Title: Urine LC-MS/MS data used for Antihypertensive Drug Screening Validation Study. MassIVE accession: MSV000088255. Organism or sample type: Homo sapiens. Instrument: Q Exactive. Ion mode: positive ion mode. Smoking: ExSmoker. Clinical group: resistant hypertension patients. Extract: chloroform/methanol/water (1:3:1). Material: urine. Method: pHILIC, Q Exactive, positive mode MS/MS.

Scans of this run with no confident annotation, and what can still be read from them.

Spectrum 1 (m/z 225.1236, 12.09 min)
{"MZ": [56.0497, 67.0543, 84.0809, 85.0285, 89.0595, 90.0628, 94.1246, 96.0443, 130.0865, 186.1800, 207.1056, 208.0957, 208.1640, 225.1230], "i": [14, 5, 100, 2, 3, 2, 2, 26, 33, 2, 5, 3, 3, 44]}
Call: Small ions: 130.0865 C6H12NO2+, 96.0443 C5H6NO+, 84.0809 C5H10N+. Commonly read as 84.0809 (lysine or pipecolate immonium), though other structures fit.

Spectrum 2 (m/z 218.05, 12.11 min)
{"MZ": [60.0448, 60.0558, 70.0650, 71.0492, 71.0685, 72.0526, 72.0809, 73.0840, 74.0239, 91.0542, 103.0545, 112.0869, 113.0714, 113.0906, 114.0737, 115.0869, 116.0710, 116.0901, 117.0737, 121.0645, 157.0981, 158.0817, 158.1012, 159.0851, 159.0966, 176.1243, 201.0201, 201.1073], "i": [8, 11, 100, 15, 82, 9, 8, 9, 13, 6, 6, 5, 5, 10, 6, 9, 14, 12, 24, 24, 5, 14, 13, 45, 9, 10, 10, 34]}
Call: Small ions: 158.0817 C7H12NO3+, 116.0710 C5H10NO2+, 71.0492 C4H7O+.

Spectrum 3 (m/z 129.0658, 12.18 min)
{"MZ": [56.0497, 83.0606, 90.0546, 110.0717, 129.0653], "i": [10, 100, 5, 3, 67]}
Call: Small ions: 83.0606 C4H7N2+, 56.0497 C3H6N+.

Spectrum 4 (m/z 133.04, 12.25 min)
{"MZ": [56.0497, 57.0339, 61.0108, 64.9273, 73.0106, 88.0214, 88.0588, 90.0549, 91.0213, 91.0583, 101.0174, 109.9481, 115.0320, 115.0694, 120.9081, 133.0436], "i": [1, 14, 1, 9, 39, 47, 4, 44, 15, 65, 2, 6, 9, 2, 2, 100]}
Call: Small ions: 57.0339 C3H5O+.

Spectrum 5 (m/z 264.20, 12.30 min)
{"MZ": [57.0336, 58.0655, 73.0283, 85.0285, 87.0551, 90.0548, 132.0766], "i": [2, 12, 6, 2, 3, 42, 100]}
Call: Small ions: 90.0548 C3H8NO2+, 58.0655 C3H8N+.

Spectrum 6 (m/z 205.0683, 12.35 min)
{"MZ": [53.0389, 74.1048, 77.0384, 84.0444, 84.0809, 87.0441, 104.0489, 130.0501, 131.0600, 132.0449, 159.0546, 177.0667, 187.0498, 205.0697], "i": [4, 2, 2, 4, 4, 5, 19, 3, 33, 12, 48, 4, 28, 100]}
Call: Small ions: 131.0600 C8H7N2+, 84.0444 C4H6NO+, 53.0389 C4H5+.

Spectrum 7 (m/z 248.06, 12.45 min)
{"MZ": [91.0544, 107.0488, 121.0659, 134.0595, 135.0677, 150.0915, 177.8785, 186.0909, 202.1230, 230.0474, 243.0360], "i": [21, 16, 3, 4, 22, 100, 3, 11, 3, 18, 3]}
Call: Small ions: 150.0915 C9H12NO+, 107.0488 C7H7O+, 91.0544 C7H7+. Commonly read as 91.0544 (benzyl or tropylium), though other structures fit.

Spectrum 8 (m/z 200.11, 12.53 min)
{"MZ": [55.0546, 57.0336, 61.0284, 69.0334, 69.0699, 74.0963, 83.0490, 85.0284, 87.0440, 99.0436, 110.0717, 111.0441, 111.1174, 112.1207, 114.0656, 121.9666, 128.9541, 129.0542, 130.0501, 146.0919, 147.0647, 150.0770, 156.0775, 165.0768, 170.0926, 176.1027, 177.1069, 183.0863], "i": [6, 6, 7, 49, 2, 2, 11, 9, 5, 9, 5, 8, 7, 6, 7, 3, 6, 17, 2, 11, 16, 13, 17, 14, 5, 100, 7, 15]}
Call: Small ions: 83.0490 C5H7O+, 69.0334 C4H5O+, 55.0546 C4H7+.

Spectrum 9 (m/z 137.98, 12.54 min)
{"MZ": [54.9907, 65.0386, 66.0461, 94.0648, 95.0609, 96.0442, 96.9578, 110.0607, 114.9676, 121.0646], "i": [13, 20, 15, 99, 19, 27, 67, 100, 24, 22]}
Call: Unknown.

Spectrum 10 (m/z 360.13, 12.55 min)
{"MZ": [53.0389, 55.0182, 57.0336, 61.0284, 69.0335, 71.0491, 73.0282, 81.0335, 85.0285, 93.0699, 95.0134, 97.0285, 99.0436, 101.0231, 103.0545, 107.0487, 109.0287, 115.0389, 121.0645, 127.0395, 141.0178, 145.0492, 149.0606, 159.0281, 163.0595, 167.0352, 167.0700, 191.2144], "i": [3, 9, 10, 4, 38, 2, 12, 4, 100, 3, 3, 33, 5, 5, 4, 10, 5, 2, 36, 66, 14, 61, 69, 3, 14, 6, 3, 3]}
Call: Small ions: 127.0395 C6H7O3+, 85.0285 C4H5O2+, 69.0335 C4H5O+.

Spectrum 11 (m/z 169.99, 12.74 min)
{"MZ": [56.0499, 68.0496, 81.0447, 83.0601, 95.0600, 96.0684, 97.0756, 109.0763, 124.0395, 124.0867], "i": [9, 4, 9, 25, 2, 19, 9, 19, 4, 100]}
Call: Unassigned.

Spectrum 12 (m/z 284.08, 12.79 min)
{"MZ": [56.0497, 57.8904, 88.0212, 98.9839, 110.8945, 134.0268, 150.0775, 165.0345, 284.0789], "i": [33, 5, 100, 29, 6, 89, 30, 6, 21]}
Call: Small ions: 150.0775 C6H8N5+, 56.0497 C3H6N+.

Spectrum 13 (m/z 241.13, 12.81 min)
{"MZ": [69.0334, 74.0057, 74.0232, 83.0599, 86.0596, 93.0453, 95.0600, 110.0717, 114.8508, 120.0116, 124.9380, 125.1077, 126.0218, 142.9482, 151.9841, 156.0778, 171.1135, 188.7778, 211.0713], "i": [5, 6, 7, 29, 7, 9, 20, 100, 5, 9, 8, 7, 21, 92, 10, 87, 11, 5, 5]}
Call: Small ions: 110.0717 C5H8N3+, 95.0600 C5H7N2+, 83.0599 C4H7N2+. Commonly read as 110.0717 (histidine immonium), though other structures fit.

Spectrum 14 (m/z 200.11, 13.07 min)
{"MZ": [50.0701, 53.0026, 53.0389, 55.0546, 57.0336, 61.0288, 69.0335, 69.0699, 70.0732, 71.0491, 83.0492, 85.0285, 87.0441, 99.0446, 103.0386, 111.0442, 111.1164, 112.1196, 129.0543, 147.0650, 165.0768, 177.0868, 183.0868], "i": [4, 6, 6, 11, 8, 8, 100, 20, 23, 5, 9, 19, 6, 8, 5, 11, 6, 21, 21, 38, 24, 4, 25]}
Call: Small ions: 69.0699 C5H9+, 69.0335 C4H5O+, 55.0546 C4H7+.

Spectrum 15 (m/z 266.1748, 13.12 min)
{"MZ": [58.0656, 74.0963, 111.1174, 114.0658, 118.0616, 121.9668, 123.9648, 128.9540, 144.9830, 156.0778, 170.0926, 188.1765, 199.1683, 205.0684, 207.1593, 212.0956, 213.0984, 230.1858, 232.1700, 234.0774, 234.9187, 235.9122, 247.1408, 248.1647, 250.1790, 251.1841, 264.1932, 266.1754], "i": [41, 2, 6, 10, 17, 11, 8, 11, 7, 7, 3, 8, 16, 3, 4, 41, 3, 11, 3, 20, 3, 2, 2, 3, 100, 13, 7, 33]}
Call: Small ions: 58.0656 C3H8N+.

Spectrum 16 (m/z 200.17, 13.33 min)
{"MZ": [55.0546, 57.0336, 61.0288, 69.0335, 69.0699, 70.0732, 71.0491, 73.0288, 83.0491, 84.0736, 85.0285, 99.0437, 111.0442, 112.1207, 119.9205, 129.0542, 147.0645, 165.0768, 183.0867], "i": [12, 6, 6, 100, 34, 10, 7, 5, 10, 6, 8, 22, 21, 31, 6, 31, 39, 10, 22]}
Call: No confident match or formula.

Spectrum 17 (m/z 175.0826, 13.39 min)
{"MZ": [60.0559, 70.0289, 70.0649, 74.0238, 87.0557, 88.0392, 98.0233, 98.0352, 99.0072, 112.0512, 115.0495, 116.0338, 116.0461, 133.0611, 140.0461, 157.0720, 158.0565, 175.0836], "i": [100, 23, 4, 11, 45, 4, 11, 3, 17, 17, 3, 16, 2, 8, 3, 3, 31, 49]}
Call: Small ions: 116.0338 C4H6NO3+, 87.0557 C3H7N2O+, 70.0289 C3H4NO+.

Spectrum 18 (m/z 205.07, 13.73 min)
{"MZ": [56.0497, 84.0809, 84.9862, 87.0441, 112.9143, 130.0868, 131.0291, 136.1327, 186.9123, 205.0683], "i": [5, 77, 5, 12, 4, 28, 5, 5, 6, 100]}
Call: Small ions: 87.0441 C4H7O2+, 84.0809 C5H10N+, 56.0497 C3H6N+. Commonly read as 84.0809 (lysine or pipecolate immonium), though other structures fit.

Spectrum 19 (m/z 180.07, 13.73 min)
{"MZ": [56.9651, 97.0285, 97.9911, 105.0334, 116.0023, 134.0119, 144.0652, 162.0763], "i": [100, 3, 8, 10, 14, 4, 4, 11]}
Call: Probably not a sample metabolite as such: calcium adduct ion, CaC8H14NO+. (p = 0.64)
